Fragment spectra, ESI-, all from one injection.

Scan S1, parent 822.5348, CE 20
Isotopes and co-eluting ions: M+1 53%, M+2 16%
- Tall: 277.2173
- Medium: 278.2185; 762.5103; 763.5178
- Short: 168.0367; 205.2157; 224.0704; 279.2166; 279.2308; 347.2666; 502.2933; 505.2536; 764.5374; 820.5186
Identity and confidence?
A weak lead: PC 36:6, C44H76NO8P, [M+HCOO]-. Estimated probability 0.61. tR 216 s.
Annotated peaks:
- 277.2173 = C18H29O2-
- 502.2933 = C25H45NO7P-
- 762.5103 = C43H73NO8P- (C2H4O2 lost)

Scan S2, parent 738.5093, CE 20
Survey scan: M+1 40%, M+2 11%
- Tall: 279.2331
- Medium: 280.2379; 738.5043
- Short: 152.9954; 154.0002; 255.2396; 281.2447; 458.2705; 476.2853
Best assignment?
Ion C41H73NO8P-, likely [M-H]- of C41H74NO8P; structure open. Estimated probability 0.99. tR 208 s.
Annotated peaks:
- 279.2331 = C18H31O2-
- 738.5043 = C41H73NO8P- precursor

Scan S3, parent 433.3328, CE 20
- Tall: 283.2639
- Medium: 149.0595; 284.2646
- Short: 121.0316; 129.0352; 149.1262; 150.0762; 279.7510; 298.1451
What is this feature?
Ion formula probably C27H45O4-. Estimated probability 0.87. tR 211 s.
Annotated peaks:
- 149.0595 = C9H9O2-
- 283.2639 = C18H35O2-

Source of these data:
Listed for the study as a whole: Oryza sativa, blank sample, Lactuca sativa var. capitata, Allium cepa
Instrument: Waters Xevo G2 Q-Tof
Sample metadata: cultivar: Ooura futogobou; tissue: leaf, stem; growth med: soil (promix and vermiculite); organism: Arctium lappa
Study: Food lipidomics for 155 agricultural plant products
